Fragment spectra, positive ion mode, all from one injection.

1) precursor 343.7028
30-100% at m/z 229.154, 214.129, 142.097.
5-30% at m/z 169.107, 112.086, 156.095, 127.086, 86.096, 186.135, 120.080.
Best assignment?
By mass alone: 120.080 C8H10N+, 86.096 C5H12N+. Possible markers: 86.096 (leucine or isoleucine immonium). RT 2.5 min.

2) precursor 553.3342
30-100% at m/z 326.207.
5-30% at m/z 229.154 [C11H21N2O3+], 327.210, 200.139 [C9H18N3O2+], 228.135, 86.096 [C5H12N+].
0-5% at m/z 325.187 [C15H25N4O4+], 155.117 [C8H15N2O+], 230.158, 141.102.
Which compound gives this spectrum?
[M+H]+ of C26H44N6O7; a weak lead is CCC(C)C(NC(=O)C(N)CC(N)=O)C(=O)N1CCCC1C(=O)N1CCCC1C(=O)NC(CC(C)C)C(=O)O or something close to it. Likely class: Polypeptides. Confidence 0.52. RT 2.6 min.
Ranked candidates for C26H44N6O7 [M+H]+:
CCC(C)C(NC(=O)C(N)CC(N)=O)C(=O)N1CCCC1C(=O)N1CCCC1C(=O)NC(CC(C)C)C(=O)O: 0.30
CCC(C)C(NC(=O)C1CCCN1C(=O)C1CCCN1C(=O)C(NC(=O)C(N)CC(N)=O)C(C)CC)C(=O)O (in silico): 0.10
none of these: 0.60

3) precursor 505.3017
30-100% at m/z 229.154 [C11H21N2O3+].
5-30% at m/z 136.075 [C8H10NO+], 249.160 [C14H21N2O2+], 230.157, 86.096 [C5H12N+], 230.113 [C9H16N3O4+].
0-5% at m/z 277.154, 183.149, 137.079, 119.048.
Best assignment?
[M+H]+ of C26H40N4O6; a weak lead is CCC(C)C(NC(=O)C1CCCN1C(=O)C(NC(=O)C(N)Cc1ccc(O)cc1)C(C)CC)C(=O)O or something close to it. Likely class: Polypeptides. Confidence 0.53. RT 2.6 min.
Ranked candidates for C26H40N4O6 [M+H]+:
CCC(C)C(NC(=O)C1CCCN1C(=O)C(NC(=O)C(N)Cc1ccc(O)cc1)C(C)CC)C(=O)O: 0.38
CCC(C)C(NC(=O)C1CCCN1C(=O)C(CC(C)C)NC(=O)C(N)Cc1ccc(O)cc1)C(=O)O (in silico): 0.03
CCC(C)C(NC(=O)C(N)Cc1ccc(O)cc1)C(=O)N1CCCC1C(=O)NC(CC(C)C)C(=O)O (in silico): 0.03
none of these: 0.56

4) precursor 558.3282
30-100% at m/z 360.191 [C19H26N3O4+].
5-30% at m/z 263.138 [C14H19N2O3+], 361.194.
0-5% at m/z 264.142, 199.143 [C10H19N2O2+], 171.148, 296.197.
Best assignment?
Likely CC(C)C(N)C(=O)NC(C(=O)N1CCCC1C(=O)N1CCCC1C(=O)NC(Cc1ccccc1)C(=O)O)C(C)C or a close isomer (C29H43N5O6, [M+H]+). Likely class: Polypeptides. Confidence 0.78. RT 2.6 min.
Ranked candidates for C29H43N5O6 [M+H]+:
CC(C)C(N)C(=O)NC(C(=O)N1CCCC1C(=O)N1CCCC1C(=O)NC(Cc1ccccc1)C(=O)O)C(C)C: 0.78
none of these: 0.22

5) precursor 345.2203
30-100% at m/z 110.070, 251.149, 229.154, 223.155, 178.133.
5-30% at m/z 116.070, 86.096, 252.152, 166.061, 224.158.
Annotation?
Likely magnesium adduct ion: MgC13H34N2O5Na+. Confidence 0.51. RT 2.6 min.

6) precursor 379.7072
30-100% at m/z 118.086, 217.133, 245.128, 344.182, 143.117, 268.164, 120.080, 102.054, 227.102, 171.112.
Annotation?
By mass alone: 118.086 C5H12NO2+, 102.054 C4H8NO2+. RT 2.7 min.

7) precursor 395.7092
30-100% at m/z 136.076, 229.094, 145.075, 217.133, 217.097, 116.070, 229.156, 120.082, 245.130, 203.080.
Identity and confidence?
By mass alone: 116.070 C5H10NO2+. RT 2.7 min.

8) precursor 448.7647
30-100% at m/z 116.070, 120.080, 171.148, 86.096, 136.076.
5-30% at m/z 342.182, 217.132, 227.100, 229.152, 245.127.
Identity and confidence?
By mass alone: 116.070 C5H10NO2+, 86.096 C5H12N+. Possible markers: 86.096 (leucine or isoleucine immonium). RT 2.7 min.

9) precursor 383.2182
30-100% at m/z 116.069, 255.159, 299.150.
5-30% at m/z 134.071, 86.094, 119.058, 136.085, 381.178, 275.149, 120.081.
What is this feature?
By mass alone: 120.081 C8H10N+, 116.069 C5H10NO2+. Tentative formulas, best first: C19H31N2O6+ 0.16. RT 2.8 min.

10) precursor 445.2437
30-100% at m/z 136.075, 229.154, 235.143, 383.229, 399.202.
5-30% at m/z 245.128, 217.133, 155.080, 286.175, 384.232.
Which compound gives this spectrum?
Losses from the precursor: C2H6O to 399.202. Tentative formulas, best first: C23H33N4O5+ 0.09. RT 2.8 min.

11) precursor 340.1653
30-100% at m/z 340.166 [precursor], 234.124 [C12H16N3O2+].
5-30% at m/z 168.052, 233.116 [C14H17O3+], 212.120, 107.048 [C7H7O+], 116.071 [C5H10NO2+], 219.100 [C13H15O3+], 235.128.
0-5% at m/z 137.071 [C7H9N2O+].
Identity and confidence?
Ion formula probably C19H22N3O3+. Confidence 0.55. RT 2.9 min.

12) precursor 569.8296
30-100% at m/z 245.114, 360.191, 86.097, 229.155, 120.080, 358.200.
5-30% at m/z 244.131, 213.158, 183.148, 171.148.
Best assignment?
By mass alone: 86.097 C5H12N+. Possible markers: 86.097 (leucine or isoleucine immonium). RT 2.9 min.

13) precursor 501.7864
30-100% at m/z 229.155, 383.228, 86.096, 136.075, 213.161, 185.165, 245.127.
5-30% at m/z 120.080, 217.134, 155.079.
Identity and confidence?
By mass alone: 86.096 C5H12N+. Possible markers: 86.096 (leucine or isoleucine immonium). RT 2.9 min.

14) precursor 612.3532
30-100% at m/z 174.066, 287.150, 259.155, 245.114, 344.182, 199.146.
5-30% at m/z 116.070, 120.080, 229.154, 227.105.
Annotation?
By mass alone: 116.070 C5H10NO2+. RT 2.9 min.

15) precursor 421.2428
30-100% at m/z 207.112 [C11H15N2O2+], 215.138 [C10H19N2O3+], 151.122 [C9H15N2+].
5-30% at m/z 179.117 [C10H15N2O+], 208.117, 216.139.
0-5% at m/z 152.122, 169.134.
Annotation?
Ion C21H33N4O5+, likely [M+H]+ of C21H32N4O5; structure open. Likely class: Carboxylic acids and derivatives. Confidence 0.84. RT 2.9 min.

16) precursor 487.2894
30-100% at m/z 215.138 [C10H19N2O3+], 188.142 [C13H18N+], 273.158 [C16H21N2O2+], 487.292 [precursor], 132.080 [C9H10N+], 374.204 [C20H28N3O4+].
5-30% at m/z 245.162 [C15H21N2O+], 229.132 [C14H17N2O+], 216.139, 105.068 [C8H9+].
What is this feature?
Ion C26H39N4O5+, likely [M+H]+ of C26H38N4O5; structure open. Confidence 0.77. RT 2.9 min.

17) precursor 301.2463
30-100% at m/z 84.080 [C5H10N+], 301.247 [precursor], 130.085 [C6H12NO2+], 147.110, 129.101 [C6H13N2O+].
5-30% at m/z 238.222, 95.087, 85.100 [C6H13+], 284.221 [C16H30NO3+], 101.105.
What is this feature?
[M+H]+ of C16H32N2O3; best candidate, uncertain: Lys-C10:0, CCCCCCCCCC(=O)NC(CCCCN)C(=O)O. Likely class: Carboxylic acids and derivatives. Confidence 0.64. RT 3.0 min.
Ranked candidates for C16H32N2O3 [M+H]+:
Lys-C10:0, CCCCCCCCCC(=O)NC(CCCCN)C(=O)O: 0.64
none of these: 0.36

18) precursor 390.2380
30-100% at m/z 277.154 [C15H21N2O3+], 188.144 [C13H18N+], 390.239 [precursor], 132.080 [C9H10N+].
5-30% at m/z 273.162, 120.078, 245.169, 189.145, 231.147 [C14H19N2O+], 278.157.
Identity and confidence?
Ion formula probably C21H32N3O4+. Confidence 0.78. RT 3.0 min.

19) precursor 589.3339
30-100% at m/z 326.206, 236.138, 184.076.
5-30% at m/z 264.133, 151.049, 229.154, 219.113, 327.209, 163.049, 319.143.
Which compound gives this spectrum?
No annotation. RT 3.0 min.

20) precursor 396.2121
30-100% at m/z 212.119, 223.143 [C12H19N2O2+], 229.154 [C11H21N2O3+], 279.131 [C14H19N2O4+], 353.199, 194.115 [C11H16NO2+].
5-30% at m/z 185.107 [C12H13N2+], 154.123 [C9H16NO+], 195.147 [C11H19N2O+], 269.149 [C13H21N2O4+].
Best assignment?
Ion C19H30N3O6+, likely [M+H]+ of C19H29N3O6; structure open. This scan alone may not settle the call. Confidence 0.70. RT 3.0 min.

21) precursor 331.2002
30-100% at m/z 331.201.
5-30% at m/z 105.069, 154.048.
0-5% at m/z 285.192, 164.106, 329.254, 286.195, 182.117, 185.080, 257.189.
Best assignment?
Losses from the precursor: CH2O2 to 285.192. Tentative formulas, best first: C19H27N2O3+ 0.66. Top candidate: [M+H]+ of C19H26N2O3. Under C19H27N2O3+: peaks explained: 285.192 C18H25N2O+, 257.189 C18H25O+, 182.117 C10H16NO2+, 164.106 C10H14NO+, 154.048 C7H8NO3+, 105.069 C8H9+. RT 3.0 min.

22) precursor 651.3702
30-100% at m/z 244.129 [C10H18N3O4+].
5-30% at m/z 309.180, 245.134, 147.077 [C5H11N2O3+], 86.096 [C5H12N+], 215.136.
0-5% at m/z 229.158 [C16H21O+], 120.082, 169.138, 227.101.
Best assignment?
Ion C31H51N6O9+, likely [M+H]+ of C31H50N6O9; structure open. Confidence 0.90. RT 3.1 min.

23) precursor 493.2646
30-100% at m/z 279.133 [C14H19N2O4+], 194.117 [C11H16NO2+], 223.144 [C12H19N2O2+], 376.187 [C19H26N3O5+].
5-30% at m/z 348.191, 269.148 [C13H21N2O4+], 447.259 [C23H35N4O5+], 493.264 [precursor], 280.135, 251.138 [C13H19N2O3+].
Which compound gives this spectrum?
Ion C24H37N4O7+, likely [M+H]+ of C24H36N4O7; structure open. Confidence 0.87. RT 3.1 min.

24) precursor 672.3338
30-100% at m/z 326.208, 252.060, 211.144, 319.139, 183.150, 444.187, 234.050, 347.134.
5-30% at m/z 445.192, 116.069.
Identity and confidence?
By mass alone: 116.069 C5H10NO2+. RT 3.1 min.

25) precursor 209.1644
30-100% at m/z 209.164 [precursor], 153.101 [C8H13N2O+].
5-30% at m/z 123.088, 191.157, 135.091 [C8H11N2+], 121.072, 134.076, 166.111, 179.151.
0-5% at m/z 192.157.
What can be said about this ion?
Ion C12H21N2O+, likely [M+H]+ of C12H20N2O; structure open. This scan alone may not settle the call. Confidence 0.79. RT 3.1 min.

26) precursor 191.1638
30-100% at m/z 115.111 [C7H15O+].
5-30% at m/z 77.060 [C3H9O2+], 117.091 [C6H13O2+], 116.114, 173.151, 117.129, 175.091.
0-5% at m/z 97.095, 134.063, 159.053.
Which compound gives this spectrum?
Ion C10H23O3+, likely [M+H]+ of C10H22O3; structure open. Likely class: Organooxygen compounds. This scan alone may not settle the call. Confidence 0.80. RT 3.1 min.

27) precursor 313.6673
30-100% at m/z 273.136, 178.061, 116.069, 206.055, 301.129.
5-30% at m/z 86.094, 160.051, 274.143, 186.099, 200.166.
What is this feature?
By mass alone: 86.094 C5H12N+. Possible markers: 86.094 (leucine or isoleucine immonium). RT 3.2 min.

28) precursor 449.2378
30-100% at m/z 215.138 [C10H19N2O3+], 179.117 [C10H15N2O+], 235.107 [C12H15N2O3+].
5-30% at m/z 235.143 [C13H19N2O2+], 169.132 [C9H17N2O+], 236.110, 207.114 [C16H15+], 123.056 [C6H7N2O+], 207.147 [C12H19N2O+], 447.254.
What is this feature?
Ion C22H33N4O6+, likely [M+H]+ of C22H32N4O6; structure open. Confidence 0.78. RT 3.2 min.

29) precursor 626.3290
30-100% at m/z 229.154 [C11H21N2O3+], 273.134, 326.206, 398.180, 301.129, 178.060 [C8H8N3O2+], 211.143 [C11H19N2O2+], 206.055 [C9H8N3O3+], 283.162, 183.148 [C10H19N2O+].
Which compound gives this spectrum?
Ion C31H44N7O7+, likely [M+H]+ of C31H43N7O7; structure open. This scan alone may not settle the call. Confidence 0.78. RT 3.2 min.

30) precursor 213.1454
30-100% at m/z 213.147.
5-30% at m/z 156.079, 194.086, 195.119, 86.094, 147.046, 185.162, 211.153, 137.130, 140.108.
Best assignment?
Ion formula probably C10H22NaO3+. This ion alone may not settle the call. RT 3.2 min.

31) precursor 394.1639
30-100% at m/z 394.167 [precursor], 304.133 [C20H18NO2+], 334.146, 316.133 [C21H18NO2+], 155.074, 288.137 [C20H18NO+], 156.081 [C11H10N+].
5-30% at m/z 207.114, 376.164, 168.079 [C12H10N+].
Best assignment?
Ion formula probably C23H24NO5+. Confidence 0.68. RT 3.2 min.

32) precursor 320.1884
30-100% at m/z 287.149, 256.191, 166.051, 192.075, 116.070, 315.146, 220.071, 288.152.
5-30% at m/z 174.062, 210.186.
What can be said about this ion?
Ion C15H30NO4S+, likely [M+H]+ of C15H29NO4S; structure open. RT 3.3 min.

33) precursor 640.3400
30-100% at m/z 287.150, 326.207, 315.144, 412.195, 211.142, 192.076 [C9H10N3O2+], 183.148 [C10H19N2O+], 220.069, 360.193, 288.154.
What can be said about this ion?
Ion C32H46N7O7+, likely [M+H]+ of C32H45N7O7; structure open. Likely class: Carboxylic acids and derivatives. Confidence 0.79. RT 3.3 min.

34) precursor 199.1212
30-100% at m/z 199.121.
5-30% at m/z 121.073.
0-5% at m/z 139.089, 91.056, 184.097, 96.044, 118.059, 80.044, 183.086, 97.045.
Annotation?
The ion is C13H15N2+. This scan alone may not settle the call. RT 3.3 min.

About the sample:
Species: Enterococcus faecium
Acquired on: maXis 4G
Preparation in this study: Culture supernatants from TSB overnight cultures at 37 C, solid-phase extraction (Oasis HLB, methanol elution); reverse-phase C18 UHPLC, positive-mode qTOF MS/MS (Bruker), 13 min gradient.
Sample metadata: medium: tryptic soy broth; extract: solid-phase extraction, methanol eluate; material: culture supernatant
Study: AMG Bloom Attack
MassIVE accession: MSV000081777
